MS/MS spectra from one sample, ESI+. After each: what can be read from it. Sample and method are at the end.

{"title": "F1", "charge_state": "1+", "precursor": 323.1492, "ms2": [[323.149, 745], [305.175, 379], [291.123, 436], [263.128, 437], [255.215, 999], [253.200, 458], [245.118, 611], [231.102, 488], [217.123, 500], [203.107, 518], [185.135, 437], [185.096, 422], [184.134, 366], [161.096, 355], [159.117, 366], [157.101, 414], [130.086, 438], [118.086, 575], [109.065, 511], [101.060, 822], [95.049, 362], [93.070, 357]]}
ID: Ion C17H23O6+, likely [M+H]+ of C17H22O6; structure open. Confidence 0.72. RT 7.7 min.
Peak assignments: 93.070 C7H9+; 95.049 C6H7O+; 101.060 C5H9O2+; 109.065 C7H9O+; 157.101 C12H13+ (C5H10O6 lost); 159.117 C12H15+ (C5H8O6 lost); 161.096 C11H13O+ (C6H10O5 lost); 185.096 C13H13O+ (C4H10O5 lost); 203.107 C13H15O2+ (C4H8O4 lost); 217.123 C14H17O2+ (C3H6O4 lost); 231.102 C14H15O3+ (C3H8O3 lost); 245.118 C15H17O3+ (C2H6O3 lost); 263.128 C15H19O4+ (C2H4O2 lost); 291.123 C16H19O5+ (CH4O lost); 323.149 C17H23O6+ precursor

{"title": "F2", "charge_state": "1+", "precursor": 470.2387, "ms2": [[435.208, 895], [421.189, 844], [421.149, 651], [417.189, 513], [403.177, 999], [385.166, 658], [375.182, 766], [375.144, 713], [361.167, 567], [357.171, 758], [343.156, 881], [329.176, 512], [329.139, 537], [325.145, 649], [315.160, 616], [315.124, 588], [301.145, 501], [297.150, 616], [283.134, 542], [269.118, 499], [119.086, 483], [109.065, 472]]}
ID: Ion C23H36NO9+, likely [M+NH4]+ of C23H32O9; structure open. RT 7.7 min.

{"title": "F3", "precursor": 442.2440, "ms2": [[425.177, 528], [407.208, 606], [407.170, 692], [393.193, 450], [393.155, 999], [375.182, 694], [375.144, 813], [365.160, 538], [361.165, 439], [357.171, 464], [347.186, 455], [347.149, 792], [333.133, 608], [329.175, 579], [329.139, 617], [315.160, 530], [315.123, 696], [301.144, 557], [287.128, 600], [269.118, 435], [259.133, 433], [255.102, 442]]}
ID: Ion C22H36NO8+, likely [M+NH4]+ of C22H32O8; structure open. RT 7.8 min.

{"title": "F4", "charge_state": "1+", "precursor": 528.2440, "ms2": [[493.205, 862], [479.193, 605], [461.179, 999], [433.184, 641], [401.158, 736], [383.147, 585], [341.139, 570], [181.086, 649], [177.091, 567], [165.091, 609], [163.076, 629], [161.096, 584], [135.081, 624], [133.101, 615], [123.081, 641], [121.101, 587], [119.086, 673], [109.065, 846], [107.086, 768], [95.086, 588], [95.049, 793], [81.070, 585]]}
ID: Ion C25H38NO11+, likely [M+NH4]+ of C25H34O11; structure open. Confidence 0.98. RT 7.8 min.
Peak assignments: 81.070 C6H9+; 95.049 C6H7O+; 95.086 C7H11+; 107.086 C8H11+; 109.065 C7H9O+; 119.086 C9H11+; 121.101 C9H13+; 123.081 C8H11O+; 133.101 C10H13+; 135.081 C9H11O+; 161.096 C11H13O+; 163.076 C10H11O2+; 165.091 C10H13O2+; 177.091 C11H13O2+; 181.086 C10H13O3+; 479.193 C24H31O10+ (CH7NO lost)

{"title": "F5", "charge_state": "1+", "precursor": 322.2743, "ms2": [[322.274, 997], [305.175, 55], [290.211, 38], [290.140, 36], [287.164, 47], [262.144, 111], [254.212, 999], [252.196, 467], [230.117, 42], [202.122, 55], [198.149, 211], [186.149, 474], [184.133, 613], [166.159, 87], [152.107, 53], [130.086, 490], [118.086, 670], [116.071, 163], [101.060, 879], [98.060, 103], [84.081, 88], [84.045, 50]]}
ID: Ion C20H36NO2+, likely [M+H]+ of C20H35NO2; structure open. Confidence 0.89. RT 7.8 min.
Peak assignments: 84.045 C4H6NO+; 84.081 C5H10N+; 98.060 C5H8NO+; 101.060 C5H9O2+; 116.071 C5H10NO2+; 118.086 C5H12NO2+; 130.086 C6H12NO2+ (C14H24 lost); 152.107 C9H14NO+ (C11H22O lost); 166.159 C11H20N+ (C9H16O2 lost); 184.133 C10H18NO2+ (C10H18 lost); 186.149 C10H20NO2+ (C10H16 lost); 198.149 C11H20NO2+ (C9H16 lost); 252.196 C15H26NO2+ (C5H10 lost); 254.212 C15H28NO2+ (C5H8 lost); 322.274 C20H36NO2+ precursor

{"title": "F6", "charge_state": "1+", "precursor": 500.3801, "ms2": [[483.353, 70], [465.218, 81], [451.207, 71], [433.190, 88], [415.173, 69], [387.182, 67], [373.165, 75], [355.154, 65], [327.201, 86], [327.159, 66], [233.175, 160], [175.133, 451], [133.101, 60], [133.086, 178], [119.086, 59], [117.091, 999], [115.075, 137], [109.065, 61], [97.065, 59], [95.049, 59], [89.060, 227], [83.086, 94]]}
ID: [M+NH4]+ of C24H50O9; a weak lead is PPG (8), CC(O)COC(C)COC(C)COC(C)COC(C)COC(C)COC(C)COC(C)CO or something close to it. Class: Organooxygen compounds. Confidence 0.64. RT 7.8 min.
Peak assignments: 83.086 C6H11+; 89.060 C4H9O2+; 95.049 C6H7O+; 97.065 C6H9O+; 109.065 C7H9O+; 115.075 C6H11O2+; 117.091 C6H13O2+; 119.086 C9H11+; 133.086 C6H13O3+; 133.101 C10H13+; 175.133 C9H19O3+; 233.175 C12H25O4+; 327.201 C14H31O8+ (C10H23NO lost); 483.353 C24H51O9+ (NH3 lost)
Candidates for C24H50O9 [M+NH4]+, with the chance of each: PPG (8), CC(O)COC(C)COC(C)COC(C)COC(C)COC(C)COC(C)COC(C)CO: 0.45; other: 0.55

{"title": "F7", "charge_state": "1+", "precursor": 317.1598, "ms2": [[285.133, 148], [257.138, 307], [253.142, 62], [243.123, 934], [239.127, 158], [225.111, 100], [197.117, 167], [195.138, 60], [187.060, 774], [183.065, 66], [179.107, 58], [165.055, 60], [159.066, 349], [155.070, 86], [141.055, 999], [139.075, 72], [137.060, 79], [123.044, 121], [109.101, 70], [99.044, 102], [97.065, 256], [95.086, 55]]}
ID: Ion C15H25O7+, likely [M+H]+ of C15H24O7; structure open. Confidence 0.90. RT 7.8 min.
Peak assignments: 95.086 C7H11+; 97.065 C6H9O+; 99.044 C5H7O2+; 109.101 C8H13+; 123.044 C7H7O2+ (C8H18O5 lost); 137.060 C8H9O2+ (C7H16O5 lost); 139.075 C8H11O2+ (C7H14O5 lost); 141.055 C7H9O3+ (C8H16O4 lost); 155.070 C8H11O3+ (C7H14O4 lost); 159.066 C7H11O4+ (C8H14O3 lost); 165.055 C9H9O3+ (C6H16O4 lost); 179.107 C11H15O2+ (C4H10O5 lost); 183.065 C9H11O4+ (C6H14O3 lost); 187.060 C8H11O5+ (C7H14O2 lost); 195.138 C12H19O2+ (C3H6O5 lost); 197.117 C11H17O3+ (C4H8O4 lost); 243.123 C12H19O5+ (C3H6O2 lost); 257.138 C13H21O5+ (C2H4O2 lost); 285.133 C14H21O6+ (CH4O lost)

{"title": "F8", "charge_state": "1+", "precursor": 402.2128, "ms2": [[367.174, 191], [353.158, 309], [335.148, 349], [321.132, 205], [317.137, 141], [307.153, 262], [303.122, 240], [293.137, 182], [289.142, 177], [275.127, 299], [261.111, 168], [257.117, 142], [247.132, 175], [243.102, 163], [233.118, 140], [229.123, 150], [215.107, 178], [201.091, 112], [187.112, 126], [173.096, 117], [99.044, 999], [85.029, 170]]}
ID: Ion C19H32NO8+, likely [M+NH4]+ of C19H28O8; structure open. RT 7.8 min.

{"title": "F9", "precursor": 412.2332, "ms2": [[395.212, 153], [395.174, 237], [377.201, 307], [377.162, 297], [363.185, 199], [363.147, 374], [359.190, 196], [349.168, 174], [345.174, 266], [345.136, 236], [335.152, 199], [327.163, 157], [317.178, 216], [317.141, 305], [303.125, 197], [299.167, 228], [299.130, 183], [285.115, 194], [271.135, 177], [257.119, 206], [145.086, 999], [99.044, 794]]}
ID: The ion is C21H34NO7+. This scan alone may not settle the call. RT 7.8 min.

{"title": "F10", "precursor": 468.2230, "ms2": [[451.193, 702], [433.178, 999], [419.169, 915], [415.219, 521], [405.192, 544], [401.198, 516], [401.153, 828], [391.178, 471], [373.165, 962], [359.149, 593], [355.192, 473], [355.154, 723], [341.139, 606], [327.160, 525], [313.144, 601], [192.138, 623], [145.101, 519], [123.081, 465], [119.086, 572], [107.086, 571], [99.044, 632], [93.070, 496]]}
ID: The ion is C23H34NO9+. Confidence 1.00. RT 7.9 min.
Peak assignments: 93.070 C7H9+; 99.044 C5H7O2+; 107.086 C8H11+; 119.086 C9H11+; 123.081 C8H11O+; 145.101 C11H13+; 192.138 C12H18NO+; 327.160 C20H23O4+ (C3H11NO5 lost); 341.139 C20H21O5+ (C3H13NO4 lost); 355.154 C21H23O5+ (C2H11NO4 lost); 355.192 C22H27O4+ (CH7NO5 lost); 359.149 C20H23O6+ (C3H11NO3 lost); 373.165 C21H25O6+ (C2H9NO3 lost); 405.192 C22H29O7+ (CH5NO2 lost); 415.219 C20H33NO8+•

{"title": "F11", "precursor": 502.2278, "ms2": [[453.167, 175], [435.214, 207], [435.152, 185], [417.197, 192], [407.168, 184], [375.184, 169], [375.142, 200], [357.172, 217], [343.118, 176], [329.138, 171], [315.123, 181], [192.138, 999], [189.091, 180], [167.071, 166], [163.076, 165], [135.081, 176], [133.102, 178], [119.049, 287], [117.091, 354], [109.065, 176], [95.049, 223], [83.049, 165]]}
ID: Best ion formula, uncertain: C23H36NO11+. This ion alone may not settle the call. Confidence 0.77. RT 7.9 min.
Peak assignments: 83.049 C5H7O+; 95.049 C6H7O+; 109.065 C7H9O+; 117.091 C6H13O2+; 119.049 C8H7O+; 133.102 C10H13+; 135.081 C9H11O+; 163.076 C10H11O2+; 167.071 C9H11O3+; 189.091 C12H13O2+; 192.138 C12H18NO+

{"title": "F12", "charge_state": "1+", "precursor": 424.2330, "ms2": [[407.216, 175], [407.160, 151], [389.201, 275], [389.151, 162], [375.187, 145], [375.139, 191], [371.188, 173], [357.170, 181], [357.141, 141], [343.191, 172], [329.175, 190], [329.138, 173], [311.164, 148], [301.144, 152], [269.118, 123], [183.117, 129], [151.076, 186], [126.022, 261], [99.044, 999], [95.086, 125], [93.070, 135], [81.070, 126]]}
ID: Best ion formula, uncertain: C22H34NO7+. Confidence 0.81. RT 7.9 min.
Peak assignments: 81.070 C6H9+; 93.070 C7H9+; 95.086 C7H11+; 99.044 C5H7O2+; 151.076 C9H11O2+; 183.117 C14H15+; 311.164 C20H23O3+ (C2H11NO4 lost); 329.138 C19H21O5+ (C3H13NO2 lost); 329.175 C20H25O4+ (C2H9NO3 lost); 343.191 C21H27O4+ (CH7NO3 lost); 357.170 C21H25O5+ (CH9NO2 lost)

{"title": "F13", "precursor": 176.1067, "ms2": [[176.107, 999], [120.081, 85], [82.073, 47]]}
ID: Ion C11H14NO+, likely [M+H]+ of C11H13NO; structure open. This scan alone may not settle the call. Confidence 0.84. RT 7.9 min.
Peak assignments: 120.081 C8H10N+ (C3H4O lost); 176.107 C11H14NO+ precursor

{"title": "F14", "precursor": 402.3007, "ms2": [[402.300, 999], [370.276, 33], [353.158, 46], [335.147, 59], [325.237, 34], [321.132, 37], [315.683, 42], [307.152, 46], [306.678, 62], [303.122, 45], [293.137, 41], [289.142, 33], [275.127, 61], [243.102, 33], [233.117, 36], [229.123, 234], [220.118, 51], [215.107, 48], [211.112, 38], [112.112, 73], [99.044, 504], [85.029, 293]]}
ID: Best ion formula, uncertain: C25H40NO3+. Confidence 0.86. RT 7.9 min.
Peak assignments: 85.029 C4H5O2+; 99.044 C5H7O2+; 112.112 C7H14N+; 211.112 C15H15O+ (C10H25NO2 lost); 215.107 C14H15O2+ (C11H25NO lost); 229.123 C15H17O2+ (C10H23NO lost); 233.117 C14H17O3+ (C11H23N lost); 370.276 C24H36NO2+ (CH4O lost); 402.300 C25H40NO3+ precursor

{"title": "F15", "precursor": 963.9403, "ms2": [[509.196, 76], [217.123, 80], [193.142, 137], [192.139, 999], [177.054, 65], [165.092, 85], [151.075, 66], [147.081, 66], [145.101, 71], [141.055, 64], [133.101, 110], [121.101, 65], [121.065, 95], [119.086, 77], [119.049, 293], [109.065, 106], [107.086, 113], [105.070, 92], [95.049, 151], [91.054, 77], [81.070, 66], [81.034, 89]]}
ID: Low-mass fragments fit 165.092 C10H13O2+, 145.101 C11H13+, 141.055 C7H9O3+, 133.101 C10H13+, 121.101 C9H13+, 121.065 C8H9O+, 119.086 C9H11+, 109.065 C7H9O+, 107.086 C8H11+, 105.070 C8H9+, 95.049 C6H7O+, 91.054 C7H7+, 81.070 C6H9+, 81.034 C5H5O+. Formula: undetermined. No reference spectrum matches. RT 7.9 min.

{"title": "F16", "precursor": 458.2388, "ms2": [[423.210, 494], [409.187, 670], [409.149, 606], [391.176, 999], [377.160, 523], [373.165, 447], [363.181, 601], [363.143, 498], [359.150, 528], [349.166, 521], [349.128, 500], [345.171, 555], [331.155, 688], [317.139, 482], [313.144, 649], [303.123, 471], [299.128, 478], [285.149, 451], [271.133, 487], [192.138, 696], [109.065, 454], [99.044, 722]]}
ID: Best ion formula, uncertain: C22H36NO9+. Confidence 0.86. RT 8.0 min.
Peak assignments: 99.044 C5H7O2+; 109.065 C7H9O+; 192.138 C12H18NO+; 313.144 C19H21O4+ (C3H15NO5 lost); 331.155 C19H23O5+ (C3H13NO4 lost); 345.171 C20H25O5+ (C2H11NO4 lost); 349.166 C19H25O6+ (C3H11NO3 lost); 359.150 C20H23O6+ (C2H13NO3 lost); 363.143 C19H23O7+ (C3H13NO2 lost); 363.181 C20H27O6+ (C2H9NO3 lost); 373.165 C21H25O6+ (CH11NO3 lost); 377.160 C20H25O7+ (C2H11NO2 lost); 391.176 C21H27O7+ (CH9NO2 lost); 409.187 C21H29O8+ (CH7NO lost)

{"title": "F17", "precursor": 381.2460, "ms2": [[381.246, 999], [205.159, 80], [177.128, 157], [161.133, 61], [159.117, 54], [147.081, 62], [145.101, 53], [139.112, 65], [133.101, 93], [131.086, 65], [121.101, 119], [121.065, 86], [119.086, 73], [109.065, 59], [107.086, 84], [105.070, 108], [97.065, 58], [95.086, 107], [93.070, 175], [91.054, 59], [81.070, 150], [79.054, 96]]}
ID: Ranked ion formulas (unconfirmed): C22H37O3S+ (100% of fragment height). If C22H37O3S+: peaks explained: 205.159 C14H21O+, 177.128 C12H17O+, 161.133 C12H17+, 159.117 C12H15+, 147.081 C10H11O+, 145.101 C11H13+, 139.112 C9H15O+, 133.101 C10H13+, 131.086 C10H11+, 121.101 C9H13+, 121.065 C8H9O+, 119.086 C9H11+, 109.065 C7H9O+, 107.086 C8H11+, 105.070 C8H9+, 97.065 C6H9O+, 95.086 C7H11+, 93.070 C7H9+, 91.054 C7H7+, 81.070 C6H9+, 79.054 C6H7+. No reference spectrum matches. RT 8.0 min.

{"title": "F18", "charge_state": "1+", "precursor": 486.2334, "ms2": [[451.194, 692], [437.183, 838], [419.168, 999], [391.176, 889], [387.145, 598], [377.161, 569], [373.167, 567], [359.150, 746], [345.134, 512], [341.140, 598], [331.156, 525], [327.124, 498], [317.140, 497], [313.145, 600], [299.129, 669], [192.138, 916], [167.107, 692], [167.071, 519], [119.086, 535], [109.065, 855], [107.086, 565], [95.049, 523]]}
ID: The ion is C23H36NO10+. Confidence 0.99. RT 8.0 min.
Peak assignments: 95.049 C6H7O+; 107.086 C8H11+; 109.065 C7H9O+; 119.086 C9H11+; 167.071 C9H11O3+; 167.107 C10H15O2+; 192.138 C12H18NO+; 341.140 C20H21O5+ (C3H15NO5 lost); 359.150 C20H23O6+ (C3H13NO4 lost); 377.161 C20H25O7+ (C3H11NO3 lost); 387.145 C21H23O7+ (C2H13NO3 lost); 391.176 C21H27O7+ (C2H9NO3 lost)

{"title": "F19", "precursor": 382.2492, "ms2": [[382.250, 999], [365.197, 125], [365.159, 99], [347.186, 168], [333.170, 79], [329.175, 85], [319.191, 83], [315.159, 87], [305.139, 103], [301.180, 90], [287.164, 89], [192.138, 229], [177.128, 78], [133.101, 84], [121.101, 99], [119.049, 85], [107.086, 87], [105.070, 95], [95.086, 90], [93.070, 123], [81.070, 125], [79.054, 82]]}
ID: Low-mass fragments fit 133.101 C10H13+, 121.101 C9H13+, 107.086 C8H11+, 105.070 C8H9+, 95.086 C7H11+, 93.070 C7H9+, 81.070 C6H9+, 79.054 C6H7+. Formula: undetermined. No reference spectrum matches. RT 8.0 min.

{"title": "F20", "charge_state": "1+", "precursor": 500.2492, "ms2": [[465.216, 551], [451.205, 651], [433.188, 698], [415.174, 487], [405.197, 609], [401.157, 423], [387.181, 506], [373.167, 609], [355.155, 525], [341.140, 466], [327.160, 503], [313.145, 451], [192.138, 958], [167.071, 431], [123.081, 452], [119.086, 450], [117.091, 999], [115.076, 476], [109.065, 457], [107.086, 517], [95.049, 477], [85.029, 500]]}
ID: Best ion formula, uncertain: C24H38NO10+. Confidence 0.80. RT 8.0 min.
Peak assignments: 85.029 C4H5O2+; 95.049 C6H7O+; 107.086 C8H11+; 109.065 C7H9O+; 115.076 C6H11O2+; 117.091 C6H13O2+; 119.086 C9H11+; 123.081 C8H11O+; 167.071 C9H11O3+; 192.138 C12H18NO+; 355.155 C21H23O5+ (C3H15NO5 lost); 387.181 C22H27O6+ (C2H11NO4 lost)

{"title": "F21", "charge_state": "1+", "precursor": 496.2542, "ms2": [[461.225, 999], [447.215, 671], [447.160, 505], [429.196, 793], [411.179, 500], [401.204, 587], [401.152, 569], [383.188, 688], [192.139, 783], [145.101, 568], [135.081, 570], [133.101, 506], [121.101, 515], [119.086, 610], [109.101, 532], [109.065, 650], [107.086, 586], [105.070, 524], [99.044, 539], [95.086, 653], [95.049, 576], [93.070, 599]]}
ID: The ion is C25H38NO9+. Confidence 1.00. RT 8.0 min.
Peak assignments: 93.070 C7H9+; 95.049 C6H7O+; 95.086 C7H11+; 99.044 C5H7O2+; 105.070 C8H9+; 107.086 C8H11+; 109.065 C7H9O+; 109.101 C8H13+; 119.086 C9H11+; 121.101 C9H13+; 133.101 C10H13+; 135.081 C9H11O+; 145.101 C11H13+; 192.139 C12H18NO+; 401.204 C19H31NO8+•

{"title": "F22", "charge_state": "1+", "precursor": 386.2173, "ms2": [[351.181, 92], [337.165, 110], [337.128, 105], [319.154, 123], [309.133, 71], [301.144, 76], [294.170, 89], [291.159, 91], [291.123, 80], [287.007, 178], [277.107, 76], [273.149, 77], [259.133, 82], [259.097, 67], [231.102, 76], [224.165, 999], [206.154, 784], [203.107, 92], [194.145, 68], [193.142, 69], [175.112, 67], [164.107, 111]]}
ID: Ion C19H32NO7+, likely [M+H]+ of C19H31NO7; structure open. Confidence 0.89. RT 8.0 min.
Peak assignments: 164.107 C10H14NO+; 175.112 C12H15O+; 203.107 C13H15O2+ (C6H17NO5 lost); 206.154 C13H20NO+ (C6H12O6 lost); 224.165 C13H22NO2+ (C6H10O5 lost); 259.133 C16H19O3+ (C3H13NO4 lost); 273.149 C17H21O3+ (C2H11NO4 lost); 291.123 C16H19O5+ (C3H13NO2 lost); 291.159 C17H23O4+ (C2H9NO3 lost); 294.170 C16H24NO4+ (C3H8O3 lost); 301.144 C18H21O4+ (CH11NO3 lost); 309.133 C16H21O6+ (C3H11NO lost); 319.154 C18H23O5+ (CH9NO2 lost); 337.165 C18H25O6+ (CH7NO lost); 351.181 C19H27O6+ (H2O + NH3 lost)

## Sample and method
Source given for the study: environmental samples
Mass spectrometer: Q Exactive
Study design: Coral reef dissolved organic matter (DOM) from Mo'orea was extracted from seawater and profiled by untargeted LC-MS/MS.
Material: seawater DOM (PPL extract)
Setting: coral reef, Mo'orea
Method: Q Exactive LC-MS/MS, PPL extract
Title: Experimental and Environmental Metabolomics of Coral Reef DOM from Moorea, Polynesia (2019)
